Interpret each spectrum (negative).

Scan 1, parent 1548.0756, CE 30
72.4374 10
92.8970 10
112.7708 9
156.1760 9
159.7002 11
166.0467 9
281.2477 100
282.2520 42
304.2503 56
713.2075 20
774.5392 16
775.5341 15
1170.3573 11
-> Best ion formula, uncertain: C84H157O20P2-. Another ion of the same compound would help confirm this. Some main peaks are unassigned, so the spectrum may be mixed. Retention 4.2 min.

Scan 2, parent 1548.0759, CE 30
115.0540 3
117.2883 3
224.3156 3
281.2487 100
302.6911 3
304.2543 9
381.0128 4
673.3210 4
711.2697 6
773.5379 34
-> Best ion formula, uncertain: C84H157O20P2-. Retention 4.2 min.

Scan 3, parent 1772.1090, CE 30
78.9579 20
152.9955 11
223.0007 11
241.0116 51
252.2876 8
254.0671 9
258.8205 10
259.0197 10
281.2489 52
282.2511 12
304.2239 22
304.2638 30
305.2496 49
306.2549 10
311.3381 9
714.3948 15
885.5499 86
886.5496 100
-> The ion is C94H165O26P2-. Another ion of the same compound would help confirm this. Retention 4.3 min.

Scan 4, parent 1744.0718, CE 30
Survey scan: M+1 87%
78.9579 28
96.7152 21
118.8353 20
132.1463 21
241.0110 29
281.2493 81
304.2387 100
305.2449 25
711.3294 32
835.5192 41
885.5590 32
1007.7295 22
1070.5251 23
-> Best ion formula, uncertain: C92H161O26P2-. Another ion of the same compound would help confirm this. Retention 4.3 min.

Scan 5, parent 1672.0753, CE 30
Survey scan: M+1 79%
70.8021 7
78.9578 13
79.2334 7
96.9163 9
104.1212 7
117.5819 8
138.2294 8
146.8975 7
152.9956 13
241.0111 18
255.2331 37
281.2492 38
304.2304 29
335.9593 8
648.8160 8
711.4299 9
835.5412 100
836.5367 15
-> Best ion formula, uncertain: C86H161O26P2-. Another ion of the same compound would help confirm this. Retention 4.4 min.

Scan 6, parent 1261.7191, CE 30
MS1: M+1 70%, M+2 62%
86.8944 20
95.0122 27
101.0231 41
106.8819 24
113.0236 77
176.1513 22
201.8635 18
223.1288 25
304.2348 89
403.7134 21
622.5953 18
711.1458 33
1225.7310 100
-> The ion is C60H110ClN2O23-. Another ion of the same compound would help confirm this. Retention 4.4 min.

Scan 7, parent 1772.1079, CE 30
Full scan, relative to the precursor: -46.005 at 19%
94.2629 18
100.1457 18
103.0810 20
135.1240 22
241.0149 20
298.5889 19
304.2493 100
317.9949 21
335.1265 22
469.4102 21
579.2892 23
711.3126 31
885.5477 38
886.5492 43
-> Best ion formula, uncertain: C94H165O26P2-. Another ion of the same compound would help confirm this. Some main peaks are unassigned, so the spectrum may be mixed. Retention 4.4 min.

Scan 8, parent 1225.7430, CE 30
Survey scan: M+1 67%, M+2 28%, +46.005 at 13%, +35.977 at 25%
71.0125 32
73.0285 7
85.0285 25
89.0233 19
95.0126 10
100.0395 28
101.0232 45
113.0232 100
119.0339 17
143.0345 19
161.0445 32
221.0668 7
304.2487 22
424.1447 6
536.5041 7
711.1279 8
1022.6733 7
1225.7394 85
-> The ion is C60H109N2O23-. Retention 4.4 min.

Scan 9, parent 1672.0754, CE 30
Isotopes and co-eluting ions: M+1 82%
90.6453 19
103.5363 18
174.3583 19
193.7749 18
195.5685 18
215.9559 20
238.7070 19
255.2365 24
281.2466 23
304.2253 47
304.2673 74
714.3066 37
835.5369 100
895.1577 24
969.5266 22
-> Best ion formula, uncertain: C86H161O26P2-. Another ion of the same compound would help confirm this. Some main peaks are unassigned, so the spectrum may be mixed. Retention 4.4 min.

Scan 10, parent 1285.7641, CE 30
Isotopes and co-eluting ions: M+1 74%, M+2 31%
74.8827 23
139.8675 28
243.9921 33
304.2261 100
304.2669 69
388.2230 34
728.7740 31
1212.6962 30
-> Best ion formula, uncertain: C62H113N2O25-. Another ion of the same compound would help confirm this. Retention 4.4 min.

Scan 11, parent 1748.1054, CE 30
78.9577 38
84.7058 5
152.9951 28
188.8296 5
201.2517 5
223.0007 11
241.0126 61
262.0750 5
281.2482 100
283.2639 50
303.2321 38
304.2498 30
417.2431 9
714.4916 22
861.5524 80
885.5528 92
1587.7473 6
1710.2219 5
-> A weak lead: PI 37:3, C46H83O13P, [2M-H]-. Another ion of the same compound would help confirm this. Retention 4.4 min.
Peak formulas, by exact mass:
  417.2431 C28H33O3-
  303.2321 C20H31O2-
  283.2639 C18H35O2-
  241.0126 C6H10O8P-
  223.0007 C6H8O7P-
  152.9951 C3H6O5P-

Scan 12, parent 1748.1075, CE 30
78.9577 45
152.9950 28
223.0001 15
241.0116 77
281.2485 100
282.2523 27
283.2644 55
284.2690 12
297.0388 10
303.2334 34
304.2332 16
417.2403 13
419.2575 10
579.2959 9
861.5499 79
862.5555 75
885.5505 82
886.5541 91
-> Best ion formula, uncertain: C92H165O26P2-. Another ion of the same compound would help confirm this. Retention 4.4 min.

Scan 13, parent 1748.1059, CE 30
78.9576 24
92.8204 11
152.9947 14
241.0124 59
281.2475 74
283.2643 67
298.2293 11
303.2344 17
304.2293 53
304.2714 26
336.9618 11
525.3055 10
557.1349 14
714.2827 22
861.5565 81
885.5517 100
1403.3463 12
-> Best ion formula, uncertain: C92H165O26P2-. Another ion of the same compound would help confirm this. Some main peaks are unassigned, so the spectrum may be mixed. Retention 4.5 min.

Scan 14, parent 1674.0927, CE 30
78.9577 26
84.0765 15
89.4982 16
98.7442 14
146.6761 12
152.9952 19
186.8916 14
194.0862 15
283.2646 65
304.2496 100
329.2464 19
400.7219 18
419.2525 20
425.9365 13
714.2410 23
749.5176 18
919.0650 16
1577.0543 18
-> Likely the lipid PS 40:5 (C46H80NO10P, [2M-H]-). Another ion of the same compound would help confirm this. Retention 4.5 min.
Peak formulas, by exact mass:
  304.2496 C16H34NO4-
  283.2646 C18H35O2-
  152.9952 C3H6O5P-

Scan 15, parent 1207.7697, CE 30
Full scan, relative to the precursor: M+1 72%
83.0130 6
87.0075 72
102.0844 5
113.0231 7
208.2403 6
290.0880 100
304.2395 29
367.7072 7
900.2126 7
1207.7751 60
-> [M-H]- of C61H112N2O21; a weak lead is GM3 d20:1/18:0, CCCCCCCCCCCCCCCC=CC(O)C(COC1OC(CO)C(OC2OC(CO)C(O)C(OC3(C(=O)O)CC(O)C(NC(C)=O)C(C(O)C(O)CO)O3)C2O)C(O)C1O)NC(=O)CCCCCCCCCCCCCCCCC or something close to it. Likely class: Sphingolipids. Retention 4.7 min.
Peak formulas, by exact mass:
  1207.7751 C61H111N2O21- precursor
  304.2395 C20H32O2-•
  290.0880 C11H16NO8-
  83.0130 C4H3O2-
Chance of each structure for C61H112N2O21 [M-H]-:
  10% GM3 d20:1/18:0, CCCCCCCCCCCCCCCC=CC(O)C(COC1OC(CO)C(OC2OC(CO)C(O)C(OC3(C(=O)O)CC(O)C(NC(C)=O)C(C(O)C(O)CO)O3)C2O)C(O)C1O)NC(=O)CCCCCCCCCCCCCCCCC
  7% GM3 d18:1/20:0, CCCCCCCCCCCCCC=CC(O)C(COC1OC(CO)C(OC2OC(CO)C(O)C(OC3(C(=O)O)CC(O)C(NC(C)=O)C(C(O)C(O)CO)O3)C2O)C(O)C1O)NC(=O)CCCCCCCCCCCCCCCCCCC
  83% something else

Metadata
Source: Homo sapiens
Mass spectrometer: Thermo Q Exactive HF hybrid Orbitrap
Sample metadata: genotype: HADHA mutant; treatment: fatty acid supplementation; time: 6 days; material: iPSC-derived cardiomyocytes; mass range: highmz; method: reversed phase C18, negative mode
Title: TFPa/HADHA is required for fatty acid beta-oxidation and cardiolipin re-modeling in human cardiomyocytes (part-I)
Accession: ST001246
